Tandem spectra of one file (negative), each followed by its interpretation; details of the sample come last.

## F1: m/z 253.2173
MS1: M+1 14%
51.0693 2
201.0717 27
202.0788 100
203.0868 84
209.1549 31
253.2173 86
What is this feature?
C16H29O2-; most likely C16H30O2 as [M-H]-. No structure assigned. Some main peaks are unassigned, so the spectrum may be mixed. RT = 46 s CE 40.

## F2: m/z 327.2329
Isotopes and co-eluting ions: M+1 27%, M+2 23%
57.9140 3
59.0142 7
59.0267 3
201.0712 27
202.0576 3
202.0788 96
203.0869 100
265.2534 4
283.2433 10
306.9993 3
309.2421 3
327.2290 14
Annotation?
Ion formula C22H31O2-; adduct and structure open. May be an in-source fragment. Some main peaks are unassigned, so the spectrum may be mixed. RT = 43 s CE 40.

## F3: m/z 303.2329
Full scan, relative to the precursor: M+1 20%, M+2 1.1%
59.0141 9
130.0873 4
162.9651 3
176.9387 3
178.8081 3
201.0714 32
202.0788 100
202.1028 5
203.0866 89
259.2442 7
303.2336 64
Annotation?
Tentative composition C20H31O2-. Some main peaks are unassigned, so the spectrum may be mixed. RT = 45 s CE 40.

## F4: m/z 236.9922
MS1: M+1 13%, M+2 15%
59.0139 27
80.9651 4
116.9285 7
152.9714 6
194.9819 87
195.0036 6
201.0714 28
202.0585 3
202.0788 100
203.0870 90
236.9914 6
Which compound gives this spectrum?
Mass differences fit C2H2O to 194.9819. Small ions: 59.0139 C2H3O2-. RT = 44 s CE 40.

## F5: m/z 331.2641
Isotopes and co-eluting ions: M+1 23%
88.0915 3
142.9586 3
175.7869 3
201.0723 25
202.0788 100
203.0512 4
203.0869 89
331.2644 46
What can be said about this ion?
Ion formula C22H35O2-; adduct and structure open. Another ion of the same compound would help confirm this. Some main peaks are unassigned, so the spectrum may be mixed. RT = 42 s CE 40.

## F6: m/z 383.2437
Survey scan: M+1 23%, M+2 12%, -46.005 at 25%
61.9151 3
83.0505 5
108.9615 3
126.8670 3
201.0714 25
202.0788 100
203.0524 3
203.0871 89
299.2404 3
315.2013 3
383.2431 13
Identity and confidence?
Tentative composition C21H35O6-. RT = 44 s CE 40.

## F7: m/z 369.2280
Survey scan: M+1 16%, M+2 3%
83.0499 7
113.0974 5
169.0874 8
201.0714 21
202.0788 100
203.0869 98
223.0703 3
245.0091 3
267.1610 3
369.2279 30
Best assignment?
Ion formula C20H33O6-; adduct and structure open. A better scan would help confirm this. RT = 45 s CE 40.

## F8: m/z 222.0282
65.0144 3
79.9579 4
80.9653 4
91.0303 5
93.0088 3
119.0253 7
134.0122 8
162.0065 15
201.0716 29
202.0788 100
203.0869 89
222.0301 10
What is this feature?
Mass differences fit C2H4O2 to 162.0065. Small ions: 91.0303 C5H3N2-. RT = 41 s CE 40.

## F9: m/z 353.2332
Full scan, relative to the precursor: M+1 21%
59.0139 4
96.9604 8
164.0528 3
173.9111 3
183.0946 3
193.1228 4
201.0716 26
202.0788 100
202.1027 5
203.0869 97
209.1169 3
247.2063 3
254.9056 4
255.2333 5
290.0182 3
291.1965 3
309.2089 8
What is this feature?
Tentative composition C20H33O5-. This spectrum alone may not be enough to confirm it. Some main peaks are unassigned, so the spectrum may be mixed. RT = 46 s CE 40.

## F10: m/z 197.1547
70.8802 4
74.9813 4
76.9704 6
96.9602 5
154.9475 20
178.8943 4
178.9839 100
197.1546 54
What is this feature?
Tentative composition C12H21O2-. Some main peaks are unassigned, so the spectrum may be mixed. The spectrum may be mixed. RT = 45 s CE 40.

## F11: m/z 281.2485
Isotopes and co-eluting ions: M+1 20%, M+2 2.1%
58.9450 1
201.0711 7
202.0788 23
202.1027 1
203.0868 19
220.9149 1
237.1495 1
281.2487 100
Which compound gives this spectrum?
Ion formula C18H33O2-; adduct and structure open. RT = 44 s CE 40.

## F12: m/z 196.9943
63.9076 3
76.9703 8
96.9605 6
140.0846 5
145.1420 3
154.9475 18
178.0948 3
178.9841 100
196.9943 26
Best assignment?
Tentative formulas, best first: C5H9O4S2- 0.51. If right, neutral C5H10O4S2, [M-H]-. Mass differences fit H2O to 178.9841. The spectrum may be mixed. RT = 43 s CE 40.

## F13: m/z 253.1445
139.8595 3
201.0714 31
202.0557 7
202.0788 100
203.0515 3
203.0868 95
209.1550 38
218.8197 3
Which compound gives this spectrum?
Ion formula C14H21O4-; adduct and structure open. A better scan would help confirm this. Some main peaks are unassigned, so the spectrum may be mixed. The spectrum may be mixed. RT = 42 s CE 40.

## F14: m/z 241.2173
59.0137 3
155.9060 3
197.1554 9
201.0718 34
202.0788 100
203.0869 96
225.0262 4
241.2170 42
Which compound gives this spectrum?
Ion formula C15H29O2-; adduct and structure open. Some main peaks are unassigned, so the spectrum may be mixed. The spectrum may be mixed. RT = 47 s CE 40.

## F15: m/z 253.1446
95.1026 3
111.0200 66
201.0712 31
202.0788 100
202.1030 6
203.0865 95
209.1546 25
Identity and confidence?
Unassigned. The spectrum may be mixed. RT = 48 s CE 40.

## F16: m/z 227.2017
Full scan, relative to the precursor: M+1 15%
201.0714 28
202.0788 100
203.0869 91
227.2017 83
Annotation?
Ion formula C14H27O2-; adduct and structure open. Some main peaks are unassigned, so the spectrum may be mixed. RT = 42 s CE 40.

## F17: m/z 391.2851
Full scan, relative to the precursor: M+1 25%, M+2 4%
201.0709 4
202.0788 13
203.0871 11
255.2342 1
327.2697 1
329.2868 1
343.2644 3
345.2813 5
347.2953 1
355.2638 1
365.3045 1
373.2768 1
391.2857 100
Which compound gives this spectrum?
Ion formula C24H39O4-; adduct and structure open. RT = 44 s CE 40.

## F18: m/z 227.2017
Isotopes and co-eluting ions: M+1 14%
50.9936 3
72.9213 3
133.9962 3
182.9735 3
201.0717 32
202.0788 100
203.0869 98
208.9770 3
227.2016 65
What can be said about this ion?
Ion formula C14H27O2-; adduct and structure open. Some main peaks are unassigned, so the spectrum may be mixed. RT = 47 s CE 40.

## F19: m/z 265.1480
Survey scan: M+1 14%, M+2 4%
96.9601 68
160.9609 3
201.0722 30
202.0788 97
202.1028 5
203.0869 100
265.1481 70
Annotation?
Ion formula C12H25O4S-; adduct and structure open. Some main peaks are unassigned, so the spectrum may be mixed. RT = 46 s CE 40.

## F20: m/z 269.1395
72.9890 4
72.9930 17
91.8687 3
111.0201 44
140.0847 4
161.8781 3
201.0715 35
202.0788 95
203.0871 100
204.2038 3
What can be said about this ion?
Small ions: 72.9930 C2HO3-. The spectrum may be mixed. RT = 48 s CE 40.

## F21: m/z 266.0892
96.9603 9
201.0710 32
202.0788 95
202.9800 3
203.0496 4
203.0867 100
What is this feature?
Tentative composition C10H12N5O4-. Some main peaks are unassigned, so the spectrum may be mixed. The spectrum may be mixed. RT = 41 s CE 50.

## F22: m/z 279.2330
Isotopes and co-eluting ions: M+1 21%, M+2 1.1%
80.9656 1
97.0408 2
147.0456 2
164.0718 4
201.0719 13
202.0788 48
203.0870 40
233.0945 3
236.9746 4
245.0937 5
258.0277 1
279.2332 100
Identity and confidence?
Tentative composition C18H31O2-. Some main peaks are unassigned, so the spectrum may be mixed. RT = 47 s CE 40.

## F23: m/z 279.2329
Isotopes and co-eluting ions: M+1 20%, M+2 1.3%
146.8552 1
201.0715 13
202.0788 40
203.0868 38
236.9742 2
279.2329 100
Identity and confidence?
Tentative composition C18H31O2-. RT = 41 s CE 40.

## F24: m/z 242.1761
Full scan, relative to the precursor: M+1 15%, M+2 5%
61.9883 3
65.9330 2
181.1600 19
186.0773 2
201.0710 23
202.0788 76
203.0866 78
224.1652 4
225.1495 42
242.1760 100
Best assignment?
C13H24NO3-; most likely C13H25NO3 as [M-H]-. No structure assigned. Some main peaks are unassigned, so the spectrum may be mixed. RT = 44 s CE 40.

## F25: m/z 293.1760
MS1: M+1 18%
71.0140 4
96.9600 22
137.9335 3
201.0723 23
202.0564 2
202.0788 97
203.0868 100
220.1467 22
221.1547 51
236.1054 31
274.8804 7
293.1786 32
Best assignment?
Tentative composition C17H25O4-. Some main peaks are unassigned, so the spectrum may be mixed. RT = 46 s CE 40.

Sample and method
Acquired on: Thermo Orbitrap Exploris 120
Preparation in this study: Colon (25 mg) homogenised in cold 80% methanol, dried, reconstituted; HILIC ( Premier ZHILIC) on Orbitrap Exploris 120, negative ESI, m/z 70-1050, pooled QC runs.
Sample: run type: pooled QC; chromatography: HILIC; Premier ZHILIC column (2.1 × 100 mm, 1.7 μm); material: Colon
Data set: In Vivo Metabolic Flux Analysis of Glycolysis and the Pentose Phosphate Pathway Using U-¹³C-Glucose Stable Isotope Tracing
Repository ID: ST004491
